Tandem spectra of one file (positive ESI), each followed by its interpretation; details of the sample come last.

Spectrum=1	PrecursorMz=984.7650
984.762=100.0 <C63H102NO7+ precursor>
949.727=54.2 <C63H97O6+ (loss of H2O + NH3)>
623.500=27.0
647.499=6.6
621.486=5.8 <C41H65O4+>
645.487=5.7 <C43H65O4+>
649.515=5.1
337.274=3.1 <C21H37O3+>
309.222=2.4 <C22H29O+>
669.494=1.8
339.287=1.4
967.741=1.4
291.209=1.4
267.213=1.3
285.221=1.3
931.751=1.2
931.710=1.1
Call: Ion formula probably C63H102NO7+. RT 8.9 min.

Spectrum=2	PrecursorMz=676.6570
658.649=100.0 <C44H84NO2+ (loss of H2O)>
676.659=29.3 <C44H86NO3+ precursor>
264.269=27.9 <C18H34N+>
640.642=9.2 <C44H82NO+ (loss of 2 H2O)>
282.279=5.5 <C18H36NO+>
Call: Tentatively the lipid Cer 44:2;O2 (C44H85NO3, [M+H]+). RT 8.9 min.

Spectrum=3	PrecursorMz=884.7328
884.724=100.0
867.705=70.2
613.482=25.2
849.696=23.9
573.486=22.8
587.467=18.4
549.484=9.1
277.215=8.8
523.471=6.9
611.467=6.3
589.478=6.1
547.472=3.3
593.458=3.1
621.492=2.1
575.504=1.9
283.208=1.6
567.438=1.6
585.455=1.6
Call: Mass differences fit NH3 to 867.705, H2O + NH3 to 849.696. RT 8.9 min.

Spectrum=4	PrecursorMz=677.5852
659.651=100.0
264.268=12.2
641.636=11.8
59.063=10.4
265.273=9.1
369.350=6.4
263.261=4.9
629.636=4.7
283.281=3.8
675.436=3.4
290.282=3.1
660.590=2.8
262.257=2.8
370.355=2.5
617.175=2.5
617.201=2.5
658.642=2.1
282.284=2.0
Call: Ion formula probably C41H77N2O5+. Another ion of the same compound would help confirm this. Some main peaks are unassigned, so the spectrum may be mixed. RT 9.0 min.

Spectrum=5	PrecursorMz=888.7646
853.726=100.0 <C55H97O6+ (loss of H2O + NH3)>
888.762=24.5 <C55H102NO7+ precursor>
597.487=18.3
575.503=11.5 <C37H67O4+>
573.487=8.4 <C37H65O4+>
835.716=4.7 <C55H95O5+ (loss of 2 H2O + NH3)>
261.221=4.1 <C18H29O+>
599.502=3.6
571.472=3.1
Call: Ion C55H102NO7+, likely [M+NH4]+ of C55H98O7; structure open. Class: Glycerolipids. RT 9.0 min.

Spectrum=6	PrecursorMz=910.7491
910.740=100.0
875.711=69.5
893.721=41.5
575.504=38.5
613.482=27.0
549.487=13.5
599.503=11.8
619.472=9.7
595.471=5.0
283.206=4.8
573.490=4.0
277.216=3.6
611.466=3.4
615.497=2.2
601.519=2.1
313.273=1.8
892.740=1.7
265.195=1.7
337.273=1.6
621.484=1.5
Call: Mass differences fit NH3 to 893.721, H2O + NH3 to 875.711. RT 9.0 min.

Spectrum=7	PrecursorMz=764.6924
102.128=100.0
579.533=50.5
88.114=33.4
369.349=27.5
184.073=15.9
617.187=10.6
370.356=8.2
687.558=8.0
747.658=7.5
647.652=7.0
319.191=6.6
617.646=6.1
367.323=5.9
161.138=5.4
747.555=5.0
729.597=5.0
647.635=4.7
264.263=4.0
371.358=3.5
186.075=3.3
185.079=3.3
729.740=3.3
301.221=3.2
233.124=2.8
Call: Ion formula probably C51H90NO3+. A better scan would help confirm this. RT 9.1 min.

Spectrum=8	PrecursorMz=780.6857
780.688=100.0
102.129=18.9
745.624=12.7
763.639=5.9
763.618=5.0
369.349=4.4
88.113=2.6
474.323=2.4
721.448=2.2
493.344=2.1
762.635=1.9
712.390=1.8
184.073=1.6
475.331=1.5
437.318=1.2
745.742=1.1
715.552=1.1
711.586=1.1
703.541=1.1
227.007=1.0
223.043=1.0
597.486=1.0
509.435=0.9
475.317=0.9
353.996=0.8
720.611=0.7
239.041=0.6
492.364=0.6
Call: Low-mass fragments fit 102.129 C6H16N+, 88.113 C5H14N+. RT 9.1 min.

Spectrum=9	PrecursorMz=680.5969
369.352=100.0 <C27H45+>
645.561=37.4 <C45H73O2+ (loss of H2O + NH3)>
367.336=13.9 <C27H43+>
663.454=12.2
680.598=8.7 <C45H78NO3+ precursor>
607.390=4.0
495.265=3.3
551.325=3.0
277.217=2.8
147.116=2.1
161.133=2.1
Call: Ion C45H78NO3+, likely [M+NH4]+ of C45H74O3; structure open. RT 9.1 min.

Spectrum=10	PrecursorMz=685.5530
685.554=100.0 <C47H73O3+ precursor>
369.351=21.0 <C27H45+>
317.211=10.6 <C20H29O3+>
468.416=5.4
467.405=3.5
440.382=3.0
439.377=1.9
370.357=1.8
650.587=1.6
299.197=1.3
496.455=1.2
412.344=1.2
215.178=1.1 <C16H23+>
161.134=0.9 <C12H17+>
524.462=0.9
383.370=0.9 <C28H47+>
371.364=0.8
367.338=0.8
530.457=0.7
243.208=0.7
287.276=0.6
189.162=0.6
259.244=0.6
233.231=0.6
257.219=0.6
382.352=0.5
281.183=0.5
Call: Ion formula probably C47H73O3+. Another ion of the same compound would help confirm this. RT 9.1 min.

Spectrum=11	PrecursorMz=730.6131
369.352=100.0 <C27H45+>
730.615=16.3 <C49H80NO3+ precursor>
695.577=14.2 <C49H75O2+ (loss of H2O + NH3)>
327.233=3.8
161.132=3.5
147.117=2.8
243.211=2.4
Call: Probably CE 22:6;O, C49H76O3, as [M+NH4]+. RT 9.1 min.

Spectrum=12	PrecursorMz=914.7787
879.742=100.0 <C57H99O6+ (loss of H2O + NH3)>
914.777=32.4 <C57H104NO7+ precursor>
597.486=12.0 <C39H65O4+>
599.501=8.3 <C39H67O4+>
601.517=7.9 <C39H69O4+>
577.507=6.7
576.506=5.3
575.500=4.4
861.731=4.2 <C57H97O5+ (loss of 2 H2O + NH3)>
623.497=3.4
Call: Ion formula probably C57H104NO7+. RT 9.2 min.

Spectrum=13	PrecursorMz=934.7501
917.722=100.0 <C57H98NaO7+ (loss of NH3)>
575.502=41.0
661.484=25.6 <C41H66NaO5+>
899.765=20.7
615.495=14.4 <C37H68NaO5+>
599.501=12.6
637.480=12.1
605.548=11.2
617.509=10.4 <C37H70NaO5+>
775.650=7.2 <C48H87O7+>
613.482=6.5
589.484=6.3
601.520=5.1
635.467=4.6 <C39H64NaO5+>
643.529=3.1
491.374=2.9
577.524=2.7
881.740=2.1
Call: Ion formula probably C57H101NNaO7+. Another ion of the same compound would help confirm this. RT 9.2 min.

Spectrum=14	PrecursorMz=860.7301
843.708=100.0 <C53H95O7+ (loss of NH3)>
860.729=74.6 <C53H98NO7+ precursor>
549.490=31.9 <C35H65O4+>
587.469=31.2 <C37H63O5+>
615.500=20.9 <C39H67O5+>
589.481=20.7 <C37H65O5+>
561.447=15.1
277.215=13.6
397.377=4.3
547.465=4.2
563.476=3.8
825.686=3.1
759.567=2.9
184.072=2.9
Call: Ion formula probably C53H98NO7+. RT 9.2 min.

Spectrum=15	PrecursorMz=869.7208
869.721=100.0 <C55H97O7+ precursor>
613.481=35.5 <C39H65O5+>
575.503=23.2 <C37H67O4+>
589.480=22.5
277.216=8.7 <C18H29O2+>
615.494=3.5
711.562=3.3
587.467=2.7 <C37H63O5+>
809.530=2.0
782.561=1.5
577.513=0.8
179.142=0.7
Call: Ion formula probably C55H97O7+. RT 9.2 min.

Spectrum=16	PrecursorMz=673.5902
673.591=100.0 <C47H77O2+ precursor>
369.352=60.9 <C27H45+>
303.232=18.5 <C20H31O2+>
371.368=9.5 <C27H47+>
367.336=7.8 <C27H43+>
305.249=6.3 <C20H33O2+>
285.220=2.9 <C20H29O+>
161.133=2.5 <C12H17+>
149.132=2.2
135.117=2.0
259.244=2.0
203.181=1.8
147.117=1.7
215.184=1.7
267.209=1.6
261.260=1.6
175.146=1.5
243.209=1.5
671.438=1.5
217.195=1.4
233.226=1.3
163.151=1.2
Call: Probably CE 20:4, C47H76O2, as [M+H]+. A better scan would help confirm this. RT 9.4 min.

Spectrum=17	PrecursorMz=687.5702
369.352=100.0 <C27H45+>
687.569=62.4 <C47H75O3+ precursor>
319.227=28.8 <C20H31O3+>
301.216=4.2 <C20H29O2+>
161.132=3.3
147.117=2.5
243.211=2.3
Call: Tentatively the lipid CE 20:5;O (C47H74O3, [M+H]+). Another ion of the same compound would help confirm this. RT 9.4 min.

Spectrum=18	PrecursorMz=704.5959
369.353=100.0 <C27H45+>
687.570=49.2 <C47H75O3+ (loss of NH3)>
319.228=34.6 <C20H31O3+>
704.592=6.8 <C47H78NO3+ precursor>
301.217=3.9
161.133=2.6
243.210=2.3
Call: Probably CE 20:5;O, C47H74O3, as [M+NH4]+. RT 9.4 min.

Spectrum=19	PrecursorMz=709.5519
709.553=100.0 <C47H74NaO3+ precursor>
674.595=37.5
370.356=26.5
369.352=22.8
341.210=10.3
368.342=4.2
367.338=3.2 <C27H43+>
303.232=2.5 <C20H31O2+>
305.250=1.9 <C20H33O2+>
371.364=1.7
372.370=1.6
304.234=1.5
673.590=1.3
306.251=1.1
161.131=1.1
259.242=0.8
147.116=0.8
243.210=0.8
Call: Ion formula C47H74NaO3+; adduct and structure open. Class: Steroids and steroid derivatives. Another ion of the same compound would help confirm this. RT 9.4 min.

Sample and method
Organism: Rattus norvegicus
Sample: genotype: low capacity runner; treatment: ad libitum feeding; method: reversed phase LC-QTOF; time: 52 weeks of diet; feeding state: Fast; material: plasma
Title: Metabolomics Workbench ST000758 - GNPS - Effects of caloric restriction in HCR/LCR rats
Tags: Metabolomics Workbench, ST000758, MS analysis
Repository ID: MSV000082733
